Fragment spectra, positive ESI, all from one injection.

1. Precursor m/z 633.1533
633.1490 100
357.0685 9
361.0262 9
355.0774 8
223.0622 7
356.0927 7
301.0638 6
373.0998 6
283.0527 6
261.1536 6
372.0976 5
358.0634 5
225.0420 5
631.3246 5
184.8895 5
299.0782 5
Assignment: Likely siloxane background ion. This scan alone may not settle the call. Observed at 389 s.

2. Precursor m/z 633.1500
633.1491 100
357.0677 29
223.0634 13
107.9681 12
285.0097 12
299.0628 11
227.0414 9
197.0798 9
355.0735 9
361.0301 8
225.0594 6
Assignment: Likely siloxane background ion. Observed at 393 s.

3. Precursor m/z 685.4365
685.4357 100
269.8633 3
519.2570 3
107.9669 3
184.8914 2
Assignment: Best ion formula, uncertain: C42H63NaO4P+. This ion alone may not settle the call. Observed at 403 s.

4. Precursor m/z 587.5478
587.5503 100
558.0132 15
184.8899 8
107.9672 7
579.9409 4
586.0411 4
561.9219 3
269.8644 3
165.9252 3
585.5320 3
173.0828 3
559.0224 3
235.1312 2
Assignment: Likely inorganic or metal-containing ion. This scan alone may not settle the call. Observed at 419 s.

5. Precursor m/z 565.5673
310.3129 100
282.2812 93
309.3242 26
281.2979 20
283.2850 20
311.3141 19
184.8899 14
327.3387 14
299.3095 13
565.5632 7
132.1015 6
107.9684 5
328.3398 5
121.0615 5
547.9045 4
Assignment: Best ion formula, uncertain: C36H73N2O2+. This spectrum alone may not be enough to confirm it. Observed at 422 s.
Assigned peaks: 565.5632 C36H73N2O2+ precursor; 327.3387 C20H43N2O+; 310.3129 C20H40NO+; 282.2812 C18H36NO+
Structure candidates for C36H72N2O2 [M+H]+, most likely first: N-[2-(hexadecanoylamino)ethyl]octadecanamide, CCCCCCCCCCCCCCCCCC(=O)NCCNC(=O)CCCCCCCCCCCCCCC: 10%; CCCCCCCCCCCCCCCC(=O)NCCN(CC)C(=O)CCCCCCCCCCCCCCC (in silico): 4%; not listed: 86%

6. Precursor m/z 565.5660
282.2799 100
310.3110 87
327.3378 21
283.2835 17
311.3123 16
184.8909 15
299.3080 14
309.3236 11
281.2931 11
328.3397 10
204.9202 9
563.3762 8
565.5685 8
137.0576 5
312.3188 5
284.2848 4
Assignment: Best ion formula, uncertain: C36H73N2O2+. This spectrum alone may not be enough to confirm it. Observed at 424 s.
Assigned peaks: 565.5685 C36H73N2O2+ precursor; 327.3378 C20H43N2O+; 310.3110 C20H40NO+; 299.3080 C18H39N2O+; 282.2799 C18H36NO+
Structure candidates for C36H72N2O2 [M+H]+, most likely first: N-[2-(hexadecanoylamino)ethyl]octadecanamide, CCCCCCCCCCCCCCCCCC(=O)NCCNC(=O)CCCCCCCCCCCCCCC: 10%; CCCCCCCCCCCCCCCC(=O)NCCN(CC)C(=O)CCCCCCCCCCCCCCC (in silico): 4%; not listed: 86%

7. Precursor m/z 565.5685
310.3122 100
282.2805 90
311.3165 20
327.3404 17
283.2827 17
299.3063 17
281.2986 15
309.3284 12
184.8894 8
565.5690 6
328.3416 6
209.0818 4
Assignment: Best ion formula, uncertain: C36H73N2O2+. This spectrum alone may not be enough to confirm it. Observed at 427 s.
Assigned peaks: 565.5690 C36H73N2O2+ precursor; 310.3122 C20H40NO+; 309.3284 C20H41N2+; 299.3063 C18H39N2O+; 282.2805 C18H36NO+
Structure candidates for C36H72N2O2 [M+H]+, most likely first: N-[2-(hexadecanoylamino)ethyl]octadecanamide, CCCCCCCCCCCCCCCCCC(=O)NCCNC(=O)CCCCCCCCCCCCCCC: 11%; CCCCCCCCCCCCCCCC(=O)NCCN(CC)C(=O)CCCCCCCCCCCCCCC (in silico): 5%; not listed: 84%

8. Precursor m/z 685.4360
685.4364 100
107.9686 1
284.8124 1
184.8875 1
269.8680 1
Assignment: Likely siloxane background ion. This scan alone may not settle the call. Observed at 434 s.

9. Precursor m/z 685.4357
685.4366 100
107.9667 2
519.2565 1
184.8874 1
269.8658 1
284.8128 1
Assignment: Likely siloxane background ion. This scan alone may not settle the call. Observed at 436 s.

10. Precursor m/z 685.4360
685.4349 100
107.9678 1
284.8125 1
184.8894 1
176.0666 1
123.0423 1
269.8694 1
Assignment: Likely siloxane background ion. This scan alone may not settle the call. Observed at 438 s.

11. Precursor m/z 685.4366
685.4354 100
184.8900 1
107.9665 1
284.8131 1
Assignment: Likely siloxane background ion. This scan alone may not settle the call. Observed at 439 s.

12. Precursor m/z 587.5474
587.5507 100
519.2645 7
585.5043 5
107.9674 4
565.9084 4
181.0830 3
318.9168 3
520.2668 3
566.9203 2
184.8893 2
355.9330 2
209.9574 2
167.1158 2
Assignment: Likely inorganic or metal-containing ion. Observed at 457 s.

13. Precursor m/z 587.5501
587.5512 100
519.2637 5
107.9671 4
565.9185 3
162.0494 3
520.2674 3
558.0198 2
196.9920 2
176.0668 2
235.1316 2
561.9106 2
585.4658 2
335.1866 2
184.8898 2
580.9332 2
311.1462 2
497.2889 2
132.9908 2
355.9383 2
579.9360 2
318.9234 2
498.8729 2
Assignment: Likely inorganic or metal-containing ion. This scan alone may not settle the call. Observed at 459 s.

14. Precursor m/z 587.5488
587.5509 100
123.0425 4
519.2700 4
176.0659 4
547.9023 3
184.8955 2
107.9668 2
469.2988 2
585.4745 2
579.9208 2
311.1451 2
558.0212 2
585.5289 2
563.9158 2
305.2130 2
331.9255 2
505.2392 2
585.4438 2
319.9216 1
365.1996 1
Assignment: Likely inorganic or metal-containing ion. This scan alone may not settle the call. Observed at 461 s.

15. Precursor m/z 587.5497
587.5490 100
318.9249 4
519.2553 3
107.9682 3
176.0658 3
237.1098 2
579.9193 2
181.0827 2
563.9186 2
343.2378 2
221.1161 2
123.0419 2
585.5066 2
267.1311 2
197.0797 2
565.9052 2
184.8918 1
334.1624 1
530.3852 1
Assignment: Likely inorganic or metal-containing ion. This scan alone may not settle the call. Observed at 463 s.

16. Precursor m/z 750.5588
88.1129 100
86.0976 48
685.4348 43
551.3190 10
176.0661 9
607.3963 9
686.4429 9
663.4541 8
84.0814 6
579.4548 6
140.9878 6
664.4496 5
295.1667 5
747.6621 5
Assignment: Fragments with one fitting formula: 88.1129 C5H14N+, 84.0814 C5H10N+. Formula: undetermined. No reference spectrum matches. Observed at 487 s.

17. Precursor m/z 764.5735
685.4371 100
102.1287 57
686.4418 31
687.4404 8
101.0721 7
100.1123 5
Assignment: Fragments with one fitting formula: 102.1287 C6H16N+, 101.0721 C4H9N2O+, 100.1123 C6H14N+. Formula: undetermined. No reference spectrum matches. Observed at 489 s.

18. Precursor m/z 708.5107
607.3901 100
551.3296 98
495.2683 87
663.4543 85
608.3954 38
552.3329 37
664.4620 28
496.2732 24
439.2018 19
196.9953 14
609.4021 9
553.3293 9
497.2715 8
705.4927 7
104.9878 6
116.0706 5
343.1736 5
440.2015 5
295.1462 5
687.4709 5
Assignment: Neutral losses: C2H7N to 663.4543. Fragments with one fitting formula: 116.0706 C5H10NO2+. Formula: undetermined. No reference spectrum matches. Observed at 495 s.

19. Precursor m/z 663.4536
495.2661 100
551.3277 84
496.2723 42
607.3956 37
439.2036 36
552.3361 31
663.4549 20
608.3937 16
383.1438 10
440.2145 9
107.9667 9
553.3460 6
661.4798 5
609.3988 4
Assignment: The ion is C42H64O4P+. Observed at 496 s.

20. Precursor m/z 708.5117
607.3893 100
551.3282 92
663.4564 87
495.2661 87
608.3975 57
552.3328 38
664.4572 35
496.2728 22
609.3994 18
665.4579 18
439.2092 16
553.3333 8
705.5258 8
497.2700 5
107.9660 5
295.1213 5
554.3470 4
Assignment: Neutral losses: C2H7N to 663.4564. Tentative formulas, best first: C37H76NO7P2+ (score 0.27, explains 69%). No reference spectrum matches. Observed at 497 s.

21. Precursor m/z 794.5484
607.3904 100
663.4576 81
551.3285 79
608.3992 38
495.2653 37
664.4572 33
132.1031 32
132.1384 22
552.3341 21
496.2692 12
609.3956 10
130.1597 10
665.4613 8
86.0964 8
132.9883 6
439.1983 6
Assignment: Fragments with one fitting formula: 132.1384 C7H18NO+, 132.1031 C6H14NO2+, 130.1597 C8H20N+, 86.0964 C5H12N+. Formula: undetermined. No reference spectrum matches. Observed at 498 s.

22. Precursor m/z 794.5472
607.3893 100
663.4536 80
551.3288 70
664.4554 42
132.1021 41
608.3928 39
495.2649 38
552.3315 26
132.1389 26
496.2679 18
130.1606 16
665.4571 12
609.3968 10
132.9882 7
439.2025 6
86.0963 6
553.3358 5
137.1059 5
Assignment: Fragments with one fitting formula: 132.1389 C7H18NO+, 86.0963 C5H12N+. Formula: undetermined. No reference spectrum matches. Observed at 502 s.

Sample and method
Organism or sample type: Akkermansia muciniphila
Acquired on: impact HD
This injection: setting: anaerobic; medium: diluted BHI; time: 48 h; extract: methanol-water (1:1); strain: ATCC BAA-835; material: bacterial culture; treatment: reference chemical compound mix
Dataset: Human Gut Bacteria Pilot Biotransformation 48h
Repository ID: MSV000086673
